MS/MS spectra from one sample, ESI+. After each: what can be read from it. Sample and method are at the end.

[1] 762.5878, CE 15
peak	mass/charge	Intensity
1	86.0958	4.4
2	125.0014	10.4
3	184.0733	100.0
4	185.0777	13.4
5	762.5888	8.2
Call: Probably PC 34:1, C42H82NO8P, as [M+H]+. The selected precursor is its M+2 isotope peak. The spectrum may be mixed. Elutes at 749 s.

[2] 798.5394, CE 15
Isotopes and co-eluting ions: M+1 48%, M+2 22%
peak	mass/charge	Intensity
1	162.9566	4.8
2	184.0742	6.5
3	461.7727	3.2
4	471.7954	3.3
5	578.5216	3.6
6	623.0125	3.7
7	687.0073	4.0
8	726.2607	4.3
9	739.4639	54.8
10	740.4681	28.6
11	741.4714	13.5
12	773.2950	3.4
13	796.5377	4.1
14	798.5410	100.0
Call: The ion is C42H82KNO8P+. This ion alone may not settle the call. Elutes at 759 s.

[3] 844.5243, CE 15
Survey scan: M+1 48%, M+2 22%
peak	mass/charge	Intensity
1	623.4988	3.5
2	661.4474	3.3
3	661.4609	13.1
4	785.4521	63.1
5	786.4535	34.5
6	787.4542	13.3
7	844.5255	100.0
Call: Tentatively the lipid PC 38:6 (C46H80NO8P, [M+K]+). This ion alone may not settle the call. Elutes at 773 s.
Annotated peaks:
  785.4521 C43H71KO8P+ loss of C3H9N
  844.5255 precursor

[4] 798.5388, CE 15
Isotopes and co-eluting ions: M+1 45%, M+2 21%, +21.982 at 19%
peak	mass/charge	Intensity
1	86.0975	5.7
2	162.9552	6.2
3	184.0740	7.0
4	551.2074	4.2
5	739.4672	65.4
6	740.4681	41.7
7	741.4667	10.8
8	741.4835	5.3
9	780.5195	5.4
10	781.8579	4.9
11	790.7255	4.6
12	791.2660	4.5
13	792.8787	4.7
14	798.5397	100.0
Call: The ion is C42H82KNO8P+. This ion alone may not settle the call. Elutes at 801 s.

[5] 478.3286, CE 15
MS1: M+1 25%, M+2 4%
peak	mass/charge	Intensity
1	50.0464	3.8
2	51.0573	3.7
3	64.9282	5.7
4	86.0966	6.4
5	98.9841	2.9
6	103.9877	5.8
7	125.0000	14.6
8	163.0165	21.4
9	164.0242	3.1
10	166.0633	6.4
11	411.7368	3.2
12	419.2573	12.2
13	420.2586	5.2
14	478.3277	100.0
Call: Neutral losses: C3H9N to 419.2573. Formula candidates: C24H49NO6P+ 0.61. Top candidate: [M+H]+ of C24H48NO6P. If C24H49NO6P+: peaks explained: 419.2573 C21H40O6P+, 166.0633 C5H13NO3P+, 163.0165 C5H8O4P+, 125.0000 C2H6O4P+, 98.9841 H4O4P+, 86.0966 C5H12N+. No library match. Elutes at 812 s.

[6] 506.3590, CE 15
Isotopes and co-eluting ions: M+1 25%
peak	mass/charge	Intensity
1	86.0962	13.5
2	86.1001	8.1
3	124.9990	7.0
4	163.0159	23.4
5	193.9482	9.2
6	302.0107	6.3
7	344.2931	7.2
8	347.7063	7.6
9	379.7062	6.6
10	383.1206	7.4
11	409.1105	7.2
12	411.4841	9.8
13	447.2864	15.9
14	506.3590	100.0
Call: Formula: undetermined. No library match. Elutes at 818 s.

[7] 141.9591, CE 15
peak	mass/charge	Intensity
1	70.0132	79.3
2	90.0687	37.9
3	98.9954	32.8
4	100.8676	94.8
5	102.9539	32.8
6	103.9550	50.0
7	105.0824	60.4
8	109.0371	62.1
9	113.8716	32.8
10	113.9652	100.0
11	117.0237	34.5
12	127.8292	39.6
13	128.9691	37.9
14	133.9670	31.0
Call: Likely inorganic or metal-containing ion. This scan alone may not settle the call. Elutes at 825 s.

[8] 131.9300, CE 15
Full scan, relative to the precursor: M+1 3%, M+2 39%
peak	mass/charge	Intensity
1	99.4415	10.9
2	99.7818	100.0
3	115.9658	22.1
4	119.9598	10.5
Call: Likely inorganic or metal-containing ion. This scan alone may not settle the call. Elutes at 827 s.

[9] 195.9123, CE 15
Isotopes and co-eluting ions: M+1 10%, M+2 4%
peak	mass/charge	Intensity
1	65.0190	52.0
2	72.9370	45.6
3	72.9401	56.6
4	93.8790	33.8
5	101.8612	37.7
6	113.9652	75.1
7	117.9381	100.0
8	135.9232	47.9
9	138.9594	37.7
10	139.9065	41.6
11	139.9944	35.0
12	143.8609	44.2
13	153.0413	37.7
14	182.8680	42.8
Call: Likely inorganic or metal-containing ion. This scan alone may not settle the call. Elutes at 833 s.

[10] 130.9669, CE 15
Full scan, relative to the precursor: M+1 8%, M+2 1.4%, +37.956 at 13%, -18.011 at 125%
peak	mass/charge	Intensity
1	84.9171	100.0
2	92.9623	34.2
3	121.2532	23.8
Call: Likely inorganic or metal-containing ion. This scan alone may not settle the call. Elutes at 835 s.

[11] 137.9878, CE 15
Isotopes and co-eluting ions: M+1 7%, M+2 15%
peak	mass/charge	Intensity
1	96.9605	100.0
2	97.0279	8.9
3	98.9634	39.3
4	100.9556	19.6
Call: Likely inorganic or metal-containing ion. This scan alone may not settle the call. Elutes at 837 s.

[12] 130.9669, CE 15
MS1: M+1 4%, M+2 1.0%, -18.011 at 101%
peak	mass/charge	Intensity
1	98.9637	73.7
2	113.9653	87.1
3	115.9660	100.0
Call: Likely inorganic or metal-containing ion. This scan alone may not settle the call. Elutes at 842 s.

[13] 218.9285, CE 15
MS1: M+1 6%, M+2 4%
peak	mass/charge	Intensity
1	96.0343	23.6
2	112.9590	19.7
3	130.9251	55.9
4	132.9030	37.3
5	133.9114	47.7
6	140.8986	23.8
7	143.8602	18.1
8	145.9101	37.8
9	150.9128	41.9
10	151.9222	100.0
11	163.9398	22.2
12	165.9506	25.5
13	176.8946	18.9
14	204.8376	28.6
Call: Formula: undetermined. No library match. Elutes at 847 s.

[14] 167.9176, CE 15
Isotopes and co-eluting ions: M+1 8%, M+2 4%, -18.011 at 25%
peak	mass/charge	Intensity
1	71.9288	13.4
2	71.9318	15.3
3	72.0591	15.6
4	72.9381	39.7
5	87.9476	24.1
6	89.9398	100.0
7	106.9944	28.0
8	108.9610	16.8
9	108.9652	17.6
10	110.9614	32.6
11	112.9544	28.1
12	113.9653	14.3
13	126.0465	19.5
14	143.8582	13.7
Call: Likely inorganic or metal-containing ion. This scan alone may not settle the call. Elutes at 852 s.

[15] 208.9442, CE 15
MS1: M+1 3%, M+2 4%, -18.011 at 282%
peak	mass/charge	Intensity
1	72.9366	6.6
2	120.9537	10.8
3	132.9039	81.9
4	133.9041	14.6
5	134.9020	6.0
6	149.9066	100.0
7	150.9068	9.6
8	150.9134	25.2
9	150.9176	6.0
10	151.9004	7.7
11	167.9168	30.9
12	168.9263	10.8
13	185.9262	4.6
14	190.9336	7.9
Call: Likely inorganic or metal-containing ion. Elutes at 855 s.

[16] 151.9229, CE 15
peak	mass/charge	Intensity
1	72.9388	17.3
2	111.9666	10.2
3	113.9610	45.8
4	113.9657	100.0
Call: Likely inorganic or metal-containing ion. This scan alone may not settle the call. Elutes at 866 s.

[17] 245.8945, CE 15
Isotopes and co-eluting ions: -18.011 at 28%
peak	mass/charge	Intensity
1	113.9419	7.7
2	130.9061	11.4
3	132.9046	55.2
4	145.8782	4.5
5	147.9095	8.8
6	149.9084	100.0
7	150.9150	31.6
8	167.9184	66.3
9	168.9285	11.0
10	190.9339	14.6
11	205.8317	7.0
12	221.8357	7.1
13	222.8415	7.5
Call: Likely inorganic or metal-containing ion. Elutes at 867 s.

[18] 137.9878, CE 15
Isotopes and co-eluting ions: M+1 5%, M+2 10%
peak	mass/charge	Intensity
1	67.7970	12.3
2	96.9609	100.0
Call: Likely inorganic or metal-containing ion. This scan alone may not settle the call. Elutes at 877 s.

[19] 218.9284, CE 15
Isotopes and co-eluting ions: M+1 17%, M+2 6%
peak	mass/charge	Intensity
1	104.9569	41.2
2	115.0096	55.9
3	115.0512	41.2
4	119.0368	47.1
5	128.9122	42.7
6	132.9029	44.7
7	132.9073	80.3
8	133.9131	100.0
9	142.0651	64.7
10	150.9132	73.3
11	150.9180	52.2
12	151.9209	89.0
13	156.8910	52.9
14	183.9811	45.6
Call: Formula: undetermined. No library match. Elutes at 880 s.

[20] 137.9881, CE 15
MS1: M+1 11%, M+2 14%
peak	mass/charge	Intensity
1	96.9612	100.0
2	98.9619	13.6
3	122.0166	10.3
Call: Likely inorganic or metal-containing ion. This scan alone may not settle the call. Elutes at 885 s.

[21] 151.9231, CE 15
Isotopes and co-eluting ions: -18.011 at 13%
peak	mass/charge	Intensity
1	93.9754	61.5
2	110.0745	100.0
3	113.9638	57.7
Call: Likely inorganic or metal-containing ion. This scan alone may not settle the call. Elutes at 891 s.

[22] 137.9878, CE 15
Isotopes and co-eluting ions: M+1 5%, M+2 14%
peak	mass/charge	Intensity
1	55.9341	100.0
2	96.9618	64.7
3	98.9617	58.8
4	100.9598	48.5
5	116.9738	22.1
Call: Likely inorganic or metal-containing ion. Elutes at 893 s.

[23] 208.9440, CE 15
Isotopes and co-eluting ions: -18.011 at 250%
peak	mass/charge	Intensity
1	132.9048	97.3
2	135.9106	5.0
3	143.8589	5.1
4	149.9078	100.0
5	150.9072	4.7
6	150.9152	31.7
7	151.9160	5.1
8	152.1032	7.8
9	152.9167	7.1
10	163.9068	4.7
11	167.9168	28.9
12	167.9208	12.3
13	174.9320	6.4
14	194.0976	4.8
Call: Likely inorganic or metal-containing ion. Elutes at 894 s.

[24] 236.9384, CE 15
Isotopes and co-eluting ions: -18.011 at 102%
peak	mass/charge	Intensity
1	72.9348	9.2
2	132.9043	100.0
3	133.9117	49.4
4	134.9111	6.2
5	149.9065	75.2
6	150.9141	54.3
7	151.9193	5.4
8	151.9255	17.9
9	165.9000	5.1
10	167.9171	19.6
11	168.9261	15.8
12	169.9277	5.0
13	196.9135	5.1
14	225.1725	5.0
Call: Likely inorganic or metal-containing ion. Elutes at 895 s.

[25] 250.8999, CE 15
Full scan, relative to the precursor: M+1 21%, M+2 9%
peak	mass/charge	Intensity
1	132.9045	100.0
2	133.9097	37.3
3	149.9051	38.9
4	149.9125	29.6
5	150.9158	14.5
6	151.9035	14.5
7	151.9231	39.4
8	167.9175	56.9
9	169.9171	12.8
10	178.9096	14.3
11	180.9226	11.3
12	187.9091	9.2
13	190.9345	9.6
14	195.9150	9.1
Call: Likely inorganic or metal-containing ion. This scan alone may not settle the call. Elutes at 899 s.

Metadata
Instrument: Waters SYNAPT G2-S
